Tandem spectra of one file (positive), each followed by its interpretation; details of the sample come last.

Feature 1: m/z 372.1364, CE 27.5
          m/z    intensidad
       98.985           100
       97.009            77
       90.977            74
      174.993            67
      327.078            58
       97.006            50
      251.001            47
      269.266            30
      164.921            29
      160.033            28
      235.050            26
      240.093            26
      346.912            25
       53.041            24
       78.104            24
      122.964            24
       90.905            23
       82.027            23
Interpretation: Losses from the precursor: C2H7N to 327.078. The spectrum may be mixed. Observed at 141 s.

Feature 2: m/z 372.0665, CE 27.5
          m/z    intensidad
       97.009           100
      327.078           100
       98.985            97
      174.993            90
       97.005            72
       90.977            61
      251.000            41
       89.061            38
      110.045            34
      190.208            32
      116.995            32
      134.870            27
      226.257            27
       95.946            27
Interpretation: Reads as inorganic or metal-containing ion. A better scan would help confirm this. The spectrum may be mixed. Observed at 142 s.

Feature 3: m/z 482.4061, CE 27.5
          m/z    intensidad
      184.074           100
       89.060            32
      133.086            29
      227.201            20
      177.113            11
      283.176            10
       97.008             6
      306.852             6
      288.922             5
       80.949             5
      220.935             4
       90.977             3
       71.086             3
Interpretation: Small ions: 133.086 C6H13O3+, 89.060 C4H9O2+. Observed at 142 s.

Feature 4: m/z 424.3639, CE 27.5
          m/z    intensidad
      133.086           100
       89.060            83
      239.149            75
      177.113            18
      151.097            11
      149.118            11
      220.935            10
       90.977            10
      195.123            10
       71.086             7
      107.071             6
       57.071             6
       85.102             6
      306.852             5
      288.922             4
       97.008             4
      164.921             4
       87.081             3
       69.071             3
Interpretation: Fragments: 239.149 C10H23O6+, 151.097 C6H15O4+, 149.118 C7H17O3+. [M+NH4]+ of C22H46O6; probably Laureth-5, CCCCCCCCCCCCOCCOCCOCCOCCOCCO or a near isomer. Likely class: Organooxygen compounds. Observed at 143 s.
Candidates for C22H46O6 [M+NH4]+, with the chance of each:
Laureth-5, CCCCCCCCCCCCOCCOCCOCCOCCOCCO 0.48
CCCCCCCCCCC(C)OCCOCCOCCOCCOCCO 0.17
CCCCCCCCCC(CC)OCCOCCOCCOCCOCCO 0.09
CCCCCCCC(CCCC)OCCOCCOCCOCCOCCO 0.04
other 0.22

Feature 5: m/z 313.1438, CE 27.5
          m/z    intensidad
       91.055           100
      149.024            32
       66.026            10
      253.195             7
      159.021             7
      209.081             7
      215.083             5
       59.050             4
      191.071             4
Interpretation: Peaks explained: 209.081 C11H13O4+, 149.024 C8H5O3+, 91.055 C7H7+. [M+H]+ of C19H20O4; probably Benzyl butyl phthalate, CCCCOC(=O)c1ccccc1C(=O)OCc1ccccc1 or a near isomer. Likely class: Benzene and substituted derivatives. Observed at 143 s.
Candidates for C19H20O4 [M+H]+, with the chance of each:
Benzyl butyl phthalate, CCCCOC(=O)c1ccccc1C(=O)OCc1ccccc1 0.83
other 0.17

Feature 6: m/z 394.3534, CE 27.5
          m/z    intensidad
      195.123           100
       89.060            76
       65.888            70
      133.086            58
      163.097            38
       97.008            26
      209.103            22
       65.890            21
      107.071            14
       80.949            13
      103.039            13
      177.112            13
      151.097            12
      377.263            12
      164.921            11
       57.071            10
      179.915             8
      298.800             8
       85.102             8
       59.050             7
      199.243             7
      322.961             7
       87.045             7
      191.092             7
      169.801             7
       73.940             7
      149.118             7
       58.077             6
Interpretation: Ion formula probably C21H48NO5+. Observed at 144 s.
Candidates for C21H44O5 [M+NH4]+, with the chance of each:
2-[2-[2-(2-tridecoxyethoxy)ethoxy]ethoxy]ethanol, CCCCCCCCCCCCCOCCOCCOCCOCCO 0.38
other 0.62

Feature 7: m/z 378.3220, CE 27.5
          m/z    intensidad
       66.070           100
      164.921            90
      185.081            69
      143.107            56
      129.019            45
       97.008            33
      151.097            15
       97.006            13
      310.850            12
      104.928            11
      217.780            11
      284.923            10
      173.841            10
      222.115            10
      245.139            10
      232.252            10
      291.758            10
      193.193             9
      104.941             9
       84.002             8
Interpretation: Ion formula probably C20H44NO5+. The call may need more than this one scan. Some main peaks are unassigned, so the spectrum may be mixed. The spectrum may be mixed. Observed at 145 s.

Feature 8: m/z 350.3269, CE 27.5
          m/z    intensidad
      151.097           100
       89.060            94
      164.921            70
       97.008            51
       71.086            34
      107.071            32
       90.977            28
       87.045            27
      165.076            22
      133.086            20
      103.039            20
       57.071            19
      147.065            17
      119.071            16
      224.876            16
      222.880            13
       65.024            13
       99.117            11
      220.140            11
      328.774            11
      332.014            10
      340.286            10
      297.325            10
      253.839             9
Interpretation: Likely formula C19H40O4 ([M+NH4]+, ion C19H44NO4+). Likely class: Organooxygen compounds. The spectrum may be mixed. Observed at 145 s.
Candidates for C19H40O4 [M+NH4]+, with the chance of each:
2-[2-(2-tridecoxyethoxy)ethoxy]ethanol, CCCCCCCCCCCCCOCCOCCOCCO 0.49
2-[2-(2-tridecan-2-yloxyethoxy)ethoxy]ethanol, CCCCCCCCCCCC(C)OCCOCCOCCO 0.05
other 0.46

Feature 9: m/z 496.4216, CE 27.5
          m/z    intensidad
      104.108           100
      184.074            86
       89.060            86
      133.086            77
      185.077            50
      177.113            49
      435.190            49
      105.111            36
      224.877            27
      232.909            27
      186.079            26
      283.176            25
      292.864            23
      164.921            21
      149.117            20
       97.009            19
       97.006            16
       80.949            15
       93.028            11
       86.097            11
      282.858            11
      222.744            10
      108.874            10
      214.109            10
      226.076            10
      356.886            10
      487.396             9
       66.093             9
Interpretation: Small ions: 149.117 C7H17O3+, 133.086 C6H13O3+, 104.108 C5H14NO+, 89.060 C4H9O2+, 86.097 C5H12N+. The spectrum may be mixed. Observed at 145 s.

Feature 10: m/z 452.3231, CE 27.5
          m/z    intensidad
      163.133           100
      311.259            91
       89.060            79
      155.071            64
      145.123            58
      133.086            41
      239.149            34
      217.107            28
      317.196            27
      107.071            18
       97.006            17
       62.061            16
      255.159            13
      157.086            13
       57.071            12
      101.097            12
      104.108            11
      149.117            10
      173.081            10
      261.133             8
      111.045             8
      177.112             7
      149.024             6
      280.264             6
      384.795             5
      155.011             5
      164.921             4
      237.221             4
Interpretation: [M+NH4]+ of C22H42O8; probably Bis[2-(2-butoxyethoxy)ethyl] hexandioate, CCCCOCCOCCOC(=O)CCCCC(=O)OCCOCCOCCCC or a near isomer. The spectrum may be mixed. Observed at 146 s.
Candidates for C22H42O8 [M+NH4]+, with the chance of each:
Bis[2-(2-butoxyethoxy)ethyl] hexandioate, CCCCOCCOCCOC(=O)CCCCC(=O)OCCOCCOCCCC 0.48
bis[2-(2-butoxyethoxy)ethyl] 2-propylpropanedioate, CCCCOCCOCCOC(=O)C(CCC)C(=O)OCCOCCOCCCC 0.03
other 0.49

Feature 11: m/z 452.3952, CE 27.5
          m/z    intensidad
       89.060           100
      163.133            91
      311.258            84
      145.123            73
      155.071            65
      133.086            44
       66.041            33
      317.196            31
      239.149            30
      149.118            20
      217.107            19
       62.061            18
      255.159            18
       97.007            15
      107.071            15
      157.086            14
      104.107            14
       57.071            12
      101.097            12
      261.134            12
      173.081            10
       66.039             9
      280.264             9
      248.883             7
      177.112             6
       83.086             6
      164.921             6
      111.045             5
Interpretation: Likely formula C24H50O6 ([M+NH4]+, ion C24H54NO6+). A better scan would help confirm this. The spectrum may be mixed. Observed at 146 s.
Candidates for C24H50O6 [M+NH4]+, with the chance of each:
CCCCCCCCCCCCCCOCCOCCOCCOCCOCCO 0.21
CCCCCCCCCCOCCOCCOCCOCCOCCOCCCC 0.06
other 0.73

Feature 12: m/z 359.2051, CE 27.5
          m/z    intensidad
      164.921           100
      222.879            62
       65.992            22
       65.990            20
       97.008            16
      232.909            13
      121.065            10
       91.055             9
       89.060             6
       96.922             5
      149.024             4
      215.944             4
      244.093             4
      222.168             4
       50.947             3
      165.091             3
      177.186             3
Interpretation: The ion is C21H28NO4+. What was isolated is the M+1 isotope of that ion. The spectrum may be mixed. Observed at 147 s.

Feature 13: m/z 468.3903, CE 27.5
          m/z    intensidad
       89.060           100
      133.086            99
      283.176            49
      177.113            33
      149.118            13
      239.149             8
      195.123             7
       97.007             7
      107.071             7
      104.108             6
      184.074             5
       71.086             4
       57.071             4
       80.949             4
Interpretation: Likely formula C24H50O7 ([M+NH4]+, ion C24H54NO7+). Likely class: Organooxygen compounds. Observed at 148 s.
Candidates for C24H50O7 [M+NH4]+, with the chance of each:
Hexaethylene glycol monododecyl ether, CCCCCCCCCCCCOCCOCCOCCOCCOCCOCCO 0.19
other 0.81

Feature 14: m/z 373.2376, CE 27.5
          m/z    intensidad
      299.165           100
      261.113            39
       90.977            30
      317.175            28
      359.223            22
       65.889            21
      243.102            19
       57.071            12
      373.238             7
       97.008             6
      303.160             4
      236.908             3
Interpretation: Losses from the precursor: C4H8 to 317.175. Ion formula probably C23H33O4+. Observed at 149 s.

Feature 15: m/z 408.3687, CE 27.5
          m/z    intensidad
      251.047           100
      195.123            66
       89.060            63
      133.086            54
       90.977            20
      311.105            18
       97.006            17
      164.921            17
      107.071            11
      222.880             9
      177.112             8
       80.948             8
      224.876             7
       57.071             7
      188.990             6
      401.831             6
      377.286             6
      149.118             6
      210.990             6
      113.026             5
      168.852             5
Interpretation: Assigned ions: 195.123 C8H19O5+, 107.071 C4H11O3+. Ion formula probably C22H50NO5+. The spectrum may be mixed. Observed at 149 s.
Candidates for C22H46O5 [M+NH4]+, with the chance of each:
2-[2-[2-(2-tetradecoxyethoxy)ethoxy]ethoxy]ethanol, CCCCCCCCCCCCCCOCCOCCOCCOCCO 0.39
CCCCCCCCCCCCC(C)OCCOCCOCCOCCO (in silico) 0.03
other 0.58

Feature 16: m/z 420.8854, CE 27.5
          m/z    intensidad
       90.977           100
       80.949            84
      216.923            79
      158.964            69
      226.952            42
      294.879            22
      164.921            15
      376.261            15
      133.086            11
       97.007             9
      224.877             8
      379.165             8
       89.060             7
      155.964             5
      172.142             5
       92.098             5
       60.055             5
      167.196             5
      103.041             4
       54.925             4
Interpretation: Reads as inorganic or metal-containing ion. Observed at 149 s.

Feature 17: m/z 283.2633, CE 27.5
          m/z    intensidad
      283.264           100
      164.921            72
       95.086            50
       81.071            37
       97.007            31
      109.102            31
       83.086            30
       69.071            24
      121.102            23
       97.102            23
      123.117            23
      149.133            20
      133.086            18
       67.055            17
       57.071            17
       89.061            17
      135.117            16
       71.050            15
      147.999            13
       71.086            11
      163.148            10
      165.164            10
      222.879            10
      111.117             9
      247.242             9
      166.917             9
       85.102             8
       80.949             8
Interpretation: Losses from the precursor: 2 H2O to 247.242. Main product ions: 95.086 C7H11+, 81.071 C6H9+. Likely formula C18H34O2 ([M+H]+, ion C18H35O2+). Observed at 150 s.

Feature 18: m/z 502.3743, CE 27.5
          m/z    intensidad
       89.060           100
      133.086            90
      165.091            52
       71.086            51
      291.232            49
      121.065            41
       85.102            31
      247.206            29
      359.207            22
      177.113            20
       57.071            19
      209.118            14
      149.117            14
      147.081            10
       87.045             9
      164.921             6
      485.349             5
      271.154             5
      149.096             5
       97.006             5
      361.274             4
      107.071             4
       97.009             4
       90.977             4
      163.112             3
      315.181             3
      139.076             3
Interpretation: Main product ions: 165.091 C10H13O2+, 71.086 C5H11+. Tentatively CCCCCCCCCc1ccc(OCCOCCOCCOCCOCCOCCO)cc1 or a related isomer (C27H48O7, [M+NH4]+). Likely class: Phenol ethers. Observed at 151 s.
Candidates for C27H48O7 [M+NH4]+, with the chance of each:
CCCCCCCCCc1ccc(OCCOCCOCCOCCOCCOCCO)cc1 0.41
CCCCCCC(C)(C)c1ccc(OCCOCCOCCOCCOCCOCCO)cc1 0.15
CCCCCCCCCc1ccccc1OCCOCCOCCOCCOCCOCCO 0.05
other 0.39

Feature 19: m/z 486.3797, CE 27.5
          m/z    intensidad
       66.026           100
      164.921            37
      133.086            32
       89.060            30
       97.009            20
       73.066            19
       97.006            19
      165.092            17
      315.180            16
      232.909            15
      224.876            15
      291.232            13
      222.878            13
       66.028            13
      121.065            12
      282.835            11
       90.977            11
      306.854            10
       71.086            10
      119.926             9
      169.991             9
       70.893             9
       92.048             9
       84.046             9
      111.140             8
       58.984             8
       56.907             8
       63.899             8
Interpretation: Ion formula probably C27H52NO6+. A better scan would help confirm this. Some main peaks are unassigned, so the spectrum may be mixed. Observed at 151 s.

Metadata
Organism or sample type: Homo sapiens
Mass spectrometer: Thermo Q Exactive Orbitrap
Treatment: adipogenic differentiation cocktail
Material: Adipocyte spheroids
Extract: ACN phase
Strain: TERT-hWA
Method: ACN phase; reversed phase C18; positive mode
Time: day 19
Data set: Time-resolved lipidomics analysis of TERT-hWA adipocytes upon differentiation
